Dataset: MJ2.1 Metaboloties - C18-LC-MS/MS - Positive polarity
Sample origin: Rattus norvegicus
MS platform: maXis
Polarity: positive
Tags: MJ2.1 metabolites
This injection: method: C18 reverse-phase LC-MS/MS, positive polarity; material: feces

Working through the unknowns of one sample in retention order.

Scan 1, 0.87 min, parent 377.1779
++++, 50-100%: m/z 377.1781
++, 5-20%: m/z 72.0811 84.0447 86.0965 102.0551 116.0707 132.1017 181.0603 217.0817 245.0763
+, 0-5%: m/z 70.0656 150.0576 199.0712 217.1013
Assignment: Small ions: 116.0707 C5H10NO2+, 102.0551 C4H8NO2+, 86.0965 C5H12N+, 84.0447 C4H6NO+, 72.0811 C4H10N+, 70.0656 C4H8N+. Commonly read as 86.0965 (leucine or isoleucine immonium), 84.0447 (glutamate or glutamine fragment), 70.0656 (proline immonium), though other structures fit.

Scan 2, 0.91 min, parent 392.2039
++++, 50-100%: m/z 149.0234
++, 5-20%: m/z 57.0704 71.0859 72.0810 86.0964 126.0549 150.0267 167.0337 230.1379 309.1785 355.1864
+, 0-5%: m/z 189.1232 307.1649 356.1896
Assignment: Small ions: 86.0964 C5H12N+, 72.0810 C4H10N+, 71.0859 C5H11+, 57.0704 C4H9+.

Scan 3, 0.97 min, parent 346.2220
++++, 50-100%: m/z 102.0913 [C5H12NO+]
+++, 20-50%: m/z 72.0810 [C4H10N+] 86.0966 [C5H12N+] 136.0759 [C8H10NO+] 346.2224 [C17H32NO6+ (precursor)]
++, 5-20%: m/z 70.0655 [C4H8N+] 84.0810 [C5H10N+] 120.0806 [C8H10N+] 123.1167 [C9H15+] 137.0787 139.0844 183.1125 295.9302
+, 0-5%: m/z 237.2486
Assignment: Tentative composition C17H32NO6+. The call may need more than this one scan.
Ranked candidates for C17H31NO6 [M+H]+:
- CC1(C)CC(O)CC(C)(C)N1CCOC(=O)CCC(=O)OCCO (in silico): 12%
- COC(=O)CC(OCCN1C(C)(C)CC(O)CC1(C)C)C(=O)OC: 4%
- not listed: 84%
